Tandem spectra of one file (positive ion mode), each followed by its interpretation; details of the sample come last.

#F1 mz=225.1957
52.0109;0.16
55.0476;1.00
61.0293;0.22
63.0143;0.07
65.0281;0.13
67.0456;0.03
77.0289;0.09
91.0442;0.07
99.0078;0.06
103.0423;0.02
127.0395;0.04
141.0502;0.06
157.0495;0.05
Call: The ion is C13H25N2O+. A better scan would help confirm this. Much of the strong signal is not assigned to this ion. Retention 122 s.

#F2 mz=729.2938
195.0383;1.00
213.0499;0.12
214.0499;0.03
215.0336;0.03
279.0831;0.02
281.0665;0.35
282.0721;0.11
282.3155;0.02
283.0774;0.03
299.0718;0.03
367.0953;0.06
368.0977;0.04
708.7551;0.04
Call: Tentative formulas, best first: C38H46N2NaO11+ (score 0.08, explains 93%). Retention 125 s.

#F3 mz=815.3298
69.0356;0.08
85.0126;0.03
109.0129;0.02
109.0270;0.04
151.0554;0.02
195.0616;0.94 (C8H12NaO4+)
196.0673;0.12
213.0714;0.24
281.0972;1.00
282.0993;0.17
283.0953;0.03
293.1787;0.03
299.1069;0.24
300.1104;0.02
336.1517;0.03
367.1333;0.43
368.1335;0.03
369.1261;0.07
385.1415;0.07
453.1664;0.03
453.1882;0.03
453.2290;0.04
454.1653;0.02
473.1851;0.05
540.1944;0.03
Call: [M+Na]+ of C36H56O19, probably CC(O)CC(=O)OC(C)CC(=O)OC(C)CC(=O)OC(C)CC(=O)OC(C)CC(=O)OC(C)CC(=O)OC(C)CC(=O)OC(C)CC(=O)OC(C)CC(=O)O. Retention 129 s.
Chance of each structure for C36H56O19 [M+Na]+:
  CC(O)CC(=O)OC(C)CC(=O)OC(C)CC(=O)OC(C)CC(=O)OC(C)CC(=O)OC(C)CC(=O)OC(C)CC(=O)OC(C)CC(=O)OC(C)CC(=O)O: 0.74
  something else: 0.26

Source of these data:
Sample origin: Antarctic bacteria
Mass spectrometer: Agilent QTOF
Sample: medium: ISP2
Dataset: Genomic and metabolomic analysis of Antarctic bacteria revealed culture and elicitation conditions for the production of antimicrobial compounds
Keywords: Metabolome, Antarctic, Bacteria
MassIVE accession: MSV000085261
